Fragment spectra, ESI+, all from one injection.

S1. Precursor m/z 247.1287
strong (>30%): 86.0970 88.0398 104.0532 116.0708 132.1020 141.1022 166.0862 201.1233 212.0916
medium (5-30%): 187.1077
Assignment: Tentatively Asp-Ile, CCC(C)C(NC(=O)C(N)CC(=O)O)C(=O)O or a related isomer (C10H18N2O5, [M+H]+). Estimated probability 0.62. Retention time: 110 s.
Ranked candidates for C10H18N2O5 [M+H]+: Asp-Ile, CCC(C)C(NC(=O)C(N)CC(=O)O)C(=O)O (62%); aspartylleucine, CC(C)CC(NC(=O)C(N)CC(=O)O)C(=O)O (11%); other (27%)
Peak assignments: 212.0916 C10H14NO4+ (loss of H2O + NH3); 201.1233 C9H17N2O3+ (loss of CH2O2); 187.1077 C8H15N2O3+ (loss of C2H4O2); 166.0862 C9H12NO2+ (loss of CH7NO3); 141.1022 C7H13N2O+; 132.1020 C6H14NO2+; 116.0708 C5H10NO2+; 88.0398 C3H6NO2+; 86.0970 C5H12N+

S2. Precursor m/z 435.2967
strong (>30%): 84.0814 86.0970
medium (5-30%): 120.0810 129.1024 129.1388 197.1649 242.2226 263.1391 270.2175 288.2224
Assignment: Fragments with one fitting formula: 129.1388 C7H17N2+, 86.0970 C5H12N+, 84.0814 C5H10N+. Commonly read as 86.0970 (leucine or isoleucine immonium), 84.0814 (lysine or pipecolate immonium), though other structures fit. Ranked ion formulas (unconfirmed): C23H39N4O4+ 0.35. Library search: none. Retention time: 219 s.

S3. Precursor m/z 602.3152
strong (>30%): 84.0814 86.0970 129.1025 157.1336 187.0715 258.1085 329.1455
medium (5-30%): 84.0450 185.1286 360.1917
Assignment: Fragments with one fitting formula: 157.1336 C8H17N2O+, 86.0970 C5H12N+, 84.0814 C5H10N+, 84.0450 C4H6NO+. Commonly read as 86.0970 (leucine or isoleucine immonium), 84.0814 (lysine or pipecolate immonium), 84.0450 (glutamate or glutamine fragment), though other structures fit. Ranked ion formulas (unconfirmed): C28H45N5NaO8+ 0.10. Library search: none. Retention time: 161 s.

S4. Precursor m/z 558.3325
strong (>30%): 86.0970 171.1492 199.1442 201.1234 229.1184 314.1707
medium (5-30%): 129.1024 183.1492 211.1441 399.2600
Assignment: Fragments with one fitting formula: 171.1492 C9H19N2O+, 86.0970 C5H12N+. Commonly read as 86.0970 (leucine or isoleucine immonium), though other structures fit. No confident formula. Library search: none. Retention time: 301 s.

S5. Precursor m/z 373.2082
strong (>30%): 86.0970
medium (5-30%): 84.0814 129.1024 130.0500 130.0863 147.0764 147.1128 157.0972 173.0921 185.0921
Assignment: Ion C16H29N4O6+, likely [M+H]+ of C16H28N4O6; structure open. Estimated probability 0.83. Retention time: 129 s.
Peak assignments: 185.0921 C8H13N2O3+; 173.0921 C7H13N2O3+; 157.0972 C7H13N2O2+; 147.1128 C6H15N2O2+; 147.0764 C5H11N2O3+; 130.0863 C6H12NO2+; 130.0500 C5H8NO3+; 86.0970 C5H12N+; 84.0814 C5H10N+

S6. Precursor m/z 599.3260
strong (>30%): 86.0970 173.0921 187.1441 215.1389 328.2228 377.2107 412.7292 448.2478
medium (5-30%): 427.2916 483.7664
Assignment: Fragments with one fitting formula: 173.0921 C7H13N2O3+, 86.0970 C5H12N+. Commonly read as 86.0970 (leucine or isoleucine immonium), though other structures fit. No confident formula. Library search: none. Retention time: 276 s.

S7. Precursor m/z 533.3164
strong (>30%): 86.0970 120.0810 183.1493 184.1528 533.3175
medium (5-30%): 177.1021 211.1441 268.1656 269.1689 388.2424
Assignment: Fragments with one fitting formula: 86.0970 C5H12N+. Commonly read as 86.0970 (leucine or isoleucine immonium), though other structures fit. No confident formula. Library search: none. Retention time: 303 s.

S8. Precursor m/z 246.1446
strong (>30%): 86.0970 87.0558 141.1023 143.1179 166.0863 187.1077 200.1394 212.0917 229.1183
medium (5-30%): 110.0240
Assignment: Ion C10H20N3O4+, likely [M+H]+ of C10H19N3O4; structure open. Estimated probability 0.97. Retention time: 81 s.
Peak assignments: 229.1183 C10H17N2O4+ (loss of NH3); 200.1394 C9H18N3O2+ (loss of CH2O2); 187.1077 C8H15N2O3+ (loss of C2H5NO); 166.0863 C9H12NO2+ (loss of CH8N2O2); 143.1179 C7H15N2O+; 141.1023 C7H13N2O+; 110.0240 C5H4NO2+; 87.0558 C3H7N2O+; 86.0970 C5H12N+

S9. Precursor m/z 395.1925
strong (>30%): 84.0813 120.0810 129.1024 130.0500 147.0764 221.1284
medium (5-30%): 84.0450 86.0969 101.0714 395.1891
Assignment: Tentatively Thr-Phe-Gln, CC(O)C(N)C(=O)NC(Cc1ccccc1)C(=O)NC(CCC(N)=O)C(=O)O or a related isomer (C18H26N4O6, [M+H]+). Estimated probability 0.63. Retention time: 79 s.
Ranked candidates for C18H26N4O6 [M+H]+: Thr-Phe-Gln, CC(O)C(N)C(=O)NC(Cc1ccccc1)C(=O)NC(CCC(N)=O)C(=O)O (63%); other (37%)
Peak assignments: 395.1891 C18H27N4O6+ (precursor); 221.1284 C12H17N2O2+; 147.0764 C5H11N2O3+; 130.0500 C5H8NO3+; 101.0714 C4H9N2O+; 86.0969 C5H12N+; 84.0813 C5H10N+; 84.0450 C4H6NO+

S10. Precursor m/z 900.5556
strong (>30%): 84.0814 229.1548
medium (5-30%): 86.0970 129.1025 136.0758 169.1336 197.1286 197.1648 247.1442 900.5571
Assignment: Fragments with one fitting formula: 169.1336 C9H17N2O+, 136.0758 C8H10NO+, 86.0970 C5H12N+, 84.0814 C5H10N+. Commonly read as 136.0758 (tyrosine immonium), 86.0970 (leucine or isoleucine immonium), 84.0814 (lysine or pipecolate immonium), though other structures fit. No confident formula. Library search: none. Retention time: 295 s.

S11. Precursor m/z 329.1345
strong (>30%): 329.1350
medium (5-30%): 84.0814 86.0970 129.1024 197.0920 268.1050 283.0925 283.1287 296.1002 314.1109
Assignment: Tentative composition C14H21N2O7+. Estimated probability 0.60. Retention time: 42 s.
Peak assignments: 329.1350 C14H21N2O7+ (precursor); 314.1109 C13H18N2O7+•; 296.1002 C13H16N2O6+•; 283.1287 C13H19N2O5+ (loss of CH2O2); 283.0925 C12H15N2O6+ (loss of C2H6O); 268.1050 C12H16N2O5+•; 197.0920 C9H13N2O3+; 86.0970 C5H12N+; 84.0814 C5H10N+

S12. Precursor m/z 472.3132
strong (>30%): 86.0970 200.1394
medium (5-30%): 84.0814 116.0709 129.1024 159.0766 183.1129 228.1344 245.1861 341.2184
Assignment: Ion C22H42N5O6+, likely [M+H]+ of C22H41N5O6; structure open. Estimated probability 0.87. Retention time: 306 s.
Peak assignments: 341.2184 C16H29N4O4+; 245.1861 C12H25N2O3+; 228.1344 C10H18N3O3+; 200.1394 C9H18N3O2+; 183.1129 C9H15N2O2+; 159.0766 C6H11N2O3+; 116.0709 C5H10NO2+; 86.0970 C5H12N+; 84.0814 C5H10N+

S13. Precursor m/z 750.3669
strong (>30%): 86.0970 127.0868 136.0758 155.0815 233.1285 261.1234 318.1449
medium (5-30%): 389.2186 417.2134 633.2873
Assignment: Fragments with one fitting formula: 155.0815 C7H11N2O2+, 136.0758 C8H10NO+, 127.0868 C6H11N2O+, 86.0970 C5H12N+. Commonly read as 136.0758 (tyrosine immonium), 86.0970 (leucine or isoleucine immonium), though other structures fit. No confident formula. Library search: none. Retention time: 246 s.

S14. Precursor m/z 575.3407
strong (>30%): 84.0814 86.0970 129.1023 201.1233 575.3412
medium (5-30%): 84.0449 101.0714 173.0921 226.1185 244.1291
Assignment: Fragments with one fitting formula: 173.0921 C7H13N2O3+, 101.0714 C4H9N2O+, 86.0970 C5H12N+, 84.0814 C5H10N+, 84.0449 C4H6NO+. Commonly read as 86.0970 (leucine or isoleucine immonium), 84.0814 (lysine or pipecolate immonium), 84.0449 (glutamate or glutamine fragment), though other structures fit. Ranked ion formulas (unconfirmed): C25H47N6O9+ 0.12. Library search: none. Retention time: 167 s.

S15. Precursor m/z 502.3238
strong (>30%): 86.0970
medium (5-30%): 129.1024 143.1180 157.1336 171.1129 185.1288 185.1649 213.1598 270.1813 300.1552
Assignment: Ion C23H44N5O7+, likely [M+H]+ of C23H43N5O7; structure open. Estimated probability 0.75. Retention time: 229 s.
Peak assignments: 300.1552 C13H22N3O5+; 270.1813 C13H24N3O3+; 213.1598 C11H21N2O2+; 185.1649 C10H21N2O+; 185.1288 C9H17N2O2+; 171.1129 C8H15N2O2+; 157.1336 C8H17N2O+; 143.1180 C7H15N2O+; 86.0970 C5H12N+

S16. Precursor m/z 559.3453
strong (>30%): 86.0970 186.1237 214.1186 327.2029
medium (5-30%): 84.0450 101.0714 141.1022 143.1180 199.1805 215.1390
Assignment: Tentative composition C25H47N6O8+. This spectrum alone may not be enough to confirm it. Estimated probability 0.63. Retention time: 233 s.
Peak assignments: 215.1390 C10H19N2O3+; 214.1186 C9H16N3O3+; 199.1805 C11H23N2O+; 186.1237 C8H16N3O2+; 143.1180 C7H15N2O+; 141.1022 C7H13N2O+; 101.0714 C4H9N2O+; 86.0970 C5H12N+; 84.0450 C4H6NO+

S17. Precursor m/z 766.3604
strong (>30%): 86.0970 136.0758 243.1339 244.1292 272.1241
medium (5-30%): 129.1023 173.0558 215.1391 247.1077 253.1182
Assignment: Fragments with one fitting formula: 173.0558 C6H9N2O4+, 136.0758 C8H10NO+, 86.0970 C5H12N+. Commonly read as 136.0758 (tyrosine immonium), 86.0970 (leucine or isoleucine immonium), though other structures fit. No confident formula. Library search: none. Retention time: 250 s.

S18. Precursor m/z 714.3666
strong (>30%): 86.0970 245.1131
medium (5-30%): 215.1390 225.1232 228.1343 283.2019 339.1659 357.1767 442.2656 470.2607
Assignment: Ion C31H52N7O12+, likely [M+H]+ of C31H51N7O12; structure open. Estimated probability 0.78. Retention time: 250 s.
Ranked candidates for C31H51N7O12 [M+H]+: CCC(C)C(NC(=O)CCC(N)C(=O)O)C(=O)NC(CC(N)=O)C(=O)NC(C(=O)NC(CC(=O)O)C(=O)N1CCCC1C(=O)OC)C(C)CC (in silico) (11%); other (89%)
Peak assignments: 283.2019 C15H27N2O3+; 245.1131 C10H17N2O5+; 228.1343 C10H18N3O3+; 225.1232 C11H17N2O3+; 215.1390 C10H19N2O3+; 86.0970 C5H12N+

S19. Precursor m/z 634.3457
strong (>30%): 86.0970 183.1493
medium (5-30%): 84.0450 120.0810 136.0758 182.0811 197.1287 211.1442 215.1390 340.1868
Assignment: Fragments with one fitting formula: 136.0758 C8H10NO+, 86.0970 C5H12N+, 84.0450 C4H6NO+. Commonly read as 136.0758 (tyrosine immonium), 86.0970 (leucine or isoleucine immonium), 84.0450 (glutamate or glutamine fragment), though other structures fit. No confident formula. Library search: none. Retention time: 290 s.

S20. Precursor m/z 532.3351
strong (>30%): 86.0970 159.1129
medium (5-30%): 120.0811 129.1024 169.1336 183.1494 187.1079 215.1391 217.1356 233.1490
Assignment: Fragments with one fitting formula: 169.1336 C9H17N2O+, 159.1129 C7H15N2O2+, 86.0970 C5H12N+. Commonly read as 86.0970 (leucine or isoleucine immonium), though other structures fit. No confident formula. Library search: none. Retention time: 297 s.

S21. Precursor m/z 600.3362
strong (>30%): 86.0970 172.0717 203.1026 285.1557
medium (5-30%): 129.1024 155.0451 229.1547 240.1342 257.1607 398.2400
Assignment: Ion C26H46N7O9+, likely [M+H]+ of C26H45N7O9; structure open. Estimated probability 0.78. Retention time: 227 s.
Peak assignments: 257.1607 C11H21N4O3+; 240.1342 C11H18N3O3+; 229.1547 C11H21N2O3+; 203.1026 C8H15N2O4+; 172.0717 C6H10N3O3+; 155.0451 C6H7N2O3+; 86.0970 C5H12N+

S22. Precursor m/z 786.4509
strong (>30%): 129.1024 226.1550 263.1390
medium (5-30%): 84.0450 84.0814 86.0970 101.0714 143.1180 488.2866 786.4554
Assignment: Tentative composition C38H60N9O9+. Estimated probability 0.63. Retention time: 231 s.
Peak assignments: 786.4554 C38H60N9O9+ (precursor); 263.1390 C14H19N2O3+; 226.1550 C11H20N3O2+; 143.1180 C7H15N2O+; 101.0714 C4H9N2O+; 86.0970 C5H12N+; 84.0814 C5H10N+; 84.0450 C4H6NO+

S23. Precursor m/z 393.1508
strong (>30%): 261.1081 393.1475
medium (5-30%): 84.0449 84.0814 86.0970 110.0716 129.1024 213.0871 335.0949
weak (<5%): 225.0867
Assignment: Neutral losses: C5H8O4 to 261.1081. Fragments with one fitting formula: 110.0716 C5H8N3+, 86.0970 C5H12N+, 84.0814 C5H10N+, 84.0449 C4H6NO+. Commonly read as 84.0814 (lysine or pipecolate immonium), though other structures fit. Ranked ion formulas (unconfirmed): C15H25N2O10+ 0.30. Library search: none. Retention time: 40 s.

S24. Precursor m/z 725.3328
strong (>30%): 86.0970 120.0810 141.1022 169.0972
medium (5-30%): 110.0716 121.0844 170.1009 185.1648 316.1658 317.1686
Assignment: Ion C35H46N7O10+, likely [M+H]+ of C35H45N7O10; structure open. Likely class: Peptidomimetics. What was isolated is the M+1 isotope of that ion. Estimated probability 0.89. Retention time: 273 s.

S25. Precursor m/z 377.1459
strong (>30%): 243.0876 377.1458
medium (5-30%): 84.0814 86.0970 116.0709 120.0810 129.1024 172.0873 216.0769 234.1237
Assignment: [M+H]+ of C17H20N4O6; best candidate, uncertain: Riboflavin, Cc1cc2nc3c(=O)[nH]c(=O)nc-3n(CC(O)C(O)C(O)CO)c2cc1C. Estimated probability 0.67. Retention time: 221 s.
Ranked candidates for C17H20N4O6 [M+H]+: Riboflavin, Cc1cc2nc3c(=O)[nH]c(=O)nc-3n(CC(O)C(O)C(O)CO)c2cc1C (67%); Cc1cc2nc(-c3nnco3)c(=O)n(CC(O)C(O)C(O)CO)c2cc1C (8%); Cc1cccc2c1nc1c(=O)n(C)c(=O)nc-1n2CC(O)C(O)C(O)CO (7%); Cc1cc2nc3[nH]c(=O)n(CC(O)C(O)C(O)CO)c(=O)c3nc2cc1C (6%); other (12%)
Peak assignments: 377.1458 C17H21N4O6+ (precursor); 243.0876 C12H11N4O2+; 234.1237 C12H16N3O2+; 216.0769 C11H10N3O2+; 172.0873 C10H10N3+; 116.0709 C5H10NO2+; 86.0970 C5H12N+; 84.0814 C5H10N+

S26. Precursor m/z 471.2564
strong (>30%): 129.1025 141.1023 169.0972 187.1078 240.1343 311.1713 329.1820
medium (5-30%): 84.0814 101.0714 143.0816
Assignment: Fragments with one fitting formula: 169.0972 C8H13N2O2+, 143.0816 C6H11N2O2+, 141.1023 C7H13N2O+, 101.0714 C4H9N2O+, 84.0814 C5H10N+. Commonly read as 84.0814 (lysine or pipecolate immonium), though other structures fit. No confident formula. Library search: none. Retention time: 65 s.

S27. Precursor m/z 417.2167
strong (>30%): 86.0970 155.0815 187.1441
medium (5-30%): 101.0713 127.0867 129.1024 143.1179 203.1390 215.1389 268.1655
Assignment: Ranked ion formulas (unconfirmed): C26H29N2O3+ 0.72; C18H33N4O5S+ 0.14. Top candidate: [M+H]+ of C26H28N2O3. If C26H29N2O3+: peaks explained: 215.1389 C10H19N2O3+, 203.1390 C9H19N2O3+, 187.1441 C9H19N2O2+, 155.0815 C7H11N2O2+, 143.1179 C7H15N2O+, 127.0867 C6H11N2O+, 101.0713 C4H9N2O+, 86.0970 C5H12N+. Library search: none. Retention time: 215 s.

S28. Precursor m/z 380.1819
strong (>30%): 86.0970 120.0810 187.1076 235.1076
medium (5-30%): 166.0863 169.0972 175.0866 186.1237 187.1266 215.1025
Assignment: Ion C18H26N3O6+, likely [M+H]+ of C18H25N3O6; structure open. Estimated probability 0.84. Retention time: 223 s.
Ranked candidates for C18H25N3O6 [M+H]+: Val-Asp-Phe, CC(C)C(N)C(=O)NC(CC(=O)O)C(=O)NC(Cc1ccccc1)C(=O)O (11%); Asp-Val-Phe, CC(C)C(NC(=O)C(N)CC(=O)O)C(=O)NC(Cc1ccccc1)C(=O)O (10%); Asp-Phe-Val, CC(C)C(NC(=O)C(Cc1ccccc1)NC(=O)C(N)CC(=O)O)C(=O)O (10%); Phe-Asp-Val, CC(C)C(NC(=O)C(CC(=O)O)NC(=O)C(N)Cc1ccccc1)C(=O)O (9%); other (60%)
Peak assignments: 235.1076 C12H15N2O3+; 215.1025 C9H15N2O4+; 187.1076 C8H15N2O3+; 186.1237 C8H16N3O2+; 175.0866 C10H11N2O+; 169.0972 C8H13N2O2+; 166.0863 C9H12NO2+; 86.0970 C5H12N+

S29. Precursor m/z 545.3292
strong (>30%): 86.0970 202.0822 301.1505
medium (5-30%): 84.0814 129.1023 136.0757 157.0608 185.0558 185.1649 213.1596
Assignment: Ion C24H45N6O8+, likely [M+H]+ of C24H44N6O8; structure open. Estimated probability 0.76. Retention time: 259 s.
Peak assignments: 301.1505 C12H21N4O5+; 213.1596 C11H21N2O2+; 202.0822 C7H12N3O4+; 185.1649 C10H21N2O+; 185.0558 C7H9N2O4+; 157.0608 C6H9N2O3+; 136.0757 C8H10NO+; 86.0970 C5H12N+; 84.0814 C5H10N+

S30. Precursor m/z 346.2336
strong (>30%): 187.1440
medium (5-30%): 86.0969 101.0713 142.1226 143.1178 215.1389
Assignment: Tentatively Thr-Ile-Leu, CCC(C)C(NC(=O)C(N)C(C)O)C(=O)NC(CC(C)C)C(=O)O or a related isomer (C16H31N3O5, [M+H]+). Estimated probability 0.51. Retention time: 225 s.
Ranked candidates for C16H31N3O5 [M+H]+: Thr-Ile-Leu, CCC(C)C(NC(=O)C(N)C(C)O)C(=O)NC(CC(C)C)C(=O)O (9%); Thr-Ile-Ile, CCC(C)C(NC(=O)C(NC(=O)C(N)C(C)O)C(C)CC)C(=O)O (5%); Thr-Leu-Leu, CC(C)CC(NC(=O)C(CC(C)C)NC(=O)C(N)C(C)O)C(=O)O (5%); Thr-Leu-Ile, CCC(C)C(NC(=O)C(CC(C)C)NC(=O)C(N)C(C)O)C(=O)O (4%); other (77%)
Peak assignments: 215.1389 C10H19N2O3+; 187.1440 C9H19N2O2+; 143.1178 C7H15N2O+; 142.1226 C8H16NO+; 101.0713 C4H9N2O+; 86.0969 C5H12N+

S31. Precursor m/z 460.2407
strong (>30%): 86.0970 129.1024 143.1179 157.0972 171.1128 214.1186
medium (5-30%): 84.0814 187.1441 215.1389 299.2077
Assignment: Tentative composition C19H34N5O8+. Estimated probability 0.58. Retention time: 181 s.
Peak assignments: 299.2077 C14H27N4O3+; 215.1389 C10H19N2O3+; 214.1186 C9H16N3O3+; 187.1441 C9H19N2O2+; 171.1128 C8H15N2O2+; 157.0972 C7H13N2O2+; 143.1179 C7H15N2O+; 86.0970 C5H12N+; 84.0814 C5H10N+

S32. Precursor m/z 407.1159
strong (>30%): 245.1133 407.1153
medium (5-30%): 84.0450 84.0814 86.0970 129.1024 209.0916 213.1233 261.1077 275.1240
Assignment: Fragments with one fitting formula: 86.0970 C5H12N+, 84.0814 C5H10N+, 84.0450 C4H6NO+. Commonly read as 86.0970 (leucine or isoleucine immonium), 84.0814 (lysine or pipecolate immonium), 84.0450 (glutamate or glutamine fragment), though other structures fit. No confident formula. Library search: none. Retention time: 51 s.

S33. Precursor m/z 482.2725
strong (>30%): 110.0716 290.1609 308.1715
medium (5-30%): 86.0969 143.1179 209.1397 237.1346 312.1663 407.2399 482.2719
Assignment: Fragments with one fitting formula: 143.1179 C7H15N2O+, 110.0716 C5H8N3+, 86.0969 C5H12N+. Commonly read as 110.0716 (histidine immonium), though other structures fit. No confident formula. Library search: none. Retention time: 143 s.

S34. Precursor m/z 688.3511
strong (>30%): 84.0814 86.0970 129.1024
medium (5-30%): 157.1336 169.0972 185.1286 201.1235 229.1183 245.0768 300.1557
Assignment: Fragments with one fitting formula: 169.0972 C8H13N2O2+, 157.1336 C8H17N2O+, 86.0970 C5H12N+, 84.0814 C5H10N+. Commonly read as 86.0970 (leucine or isoleucine immonium), 84.0814 (lysine or pipecolate immonium), though other structures fit. No confident formula. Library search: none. Retention time: 207 s.

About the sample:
Species named by the depositors: Lingulodinium
Instrument: Q Exactive
This injection: method: positive mode; setting: coastal pier, red tide bloom; material: seawater dissolved organic matter (PPL extracted)
Title: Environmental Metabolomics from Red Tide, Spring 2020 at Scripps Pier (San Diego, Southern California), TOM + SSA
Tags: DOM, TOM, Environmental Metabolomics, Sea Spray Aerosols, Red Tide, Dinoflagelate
